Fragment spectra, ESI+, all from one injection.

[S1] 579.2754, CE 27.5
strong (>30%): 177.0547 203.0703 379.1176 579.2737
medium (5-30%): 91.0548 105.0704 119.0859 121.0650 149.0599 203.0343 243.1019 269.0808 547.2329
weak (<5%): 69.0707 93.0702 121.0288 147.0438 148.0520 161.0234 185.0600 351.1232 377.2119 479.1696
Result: Ranked ion formulas (unconfirmed): C37H39O6+ 0.28. Fragments with one fitting formula: 121.0650 C8H9O+, 119.0859 C9H11+, 105.0704 C8H9+, 91.0548 C7H7+.

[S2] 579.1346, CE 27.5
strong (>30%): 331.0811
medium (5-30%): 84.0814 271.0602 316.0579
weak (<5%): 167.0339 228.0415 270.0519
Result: [M+H]+ of C26H26O15; a weak lead is tricin 7-(6-malonylglucoside), COc1cc(-c2cc(=O)c3c(O)cc(OC4OC(COC(=O)CC(=O)O)C(O)C(O)C4O)cc3o2)cc(OC)c1O or something close to it.
Assigned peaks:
- 167.0339 C8H7O4+
- 271.0602 C15H11O5+
- 316.0579 C16H12O7+•
- 331.0811 C17H15O7+

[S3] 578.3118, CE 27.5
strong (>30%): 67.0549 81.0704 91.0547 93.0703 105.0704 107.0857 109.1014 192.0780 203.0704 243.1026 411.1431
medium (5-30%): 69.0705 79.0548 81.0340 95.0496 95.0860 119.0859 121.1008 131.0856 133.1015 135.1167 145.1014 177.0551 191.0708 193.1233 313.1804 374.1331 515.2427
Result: Ranked ion formulas (unconfirmed): C34H44NO7+ 0.67. If C34H44NO7+: main product ions: 515.2427 C32H35O6+, 313.1804 C20H25O3+, 243.1026 C15H15O3+, 203.0704 C12H11O3+, 193.1233 C12H17O2+, 191.0708 C11H11O3+, 177.0551 C10H9O3+, 145.1014 C11H13+, 135.1167 C10H15+, 133.1015 C10H13+, 131.0856 C10H11+, 121.1008 C9H13+, 119.0859 C9H11+, 109.1014 C8H13+, 107.0857 C8H11+, 105.0704 C8H9+, 95.0860 C7H11+, 95.0496 C6H7O+, 93.0703 C7H9+, 91.0547 C7H7+, 81.0704 C6H9+, 81.0340 C5H5O+, 79.0548 C6H7+, 69.0705 C5H9+, 67.0549 C5H7+.

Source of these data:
Organism listed for the study: Amorpha fruticosa
Acquired on: Q Exactive
Data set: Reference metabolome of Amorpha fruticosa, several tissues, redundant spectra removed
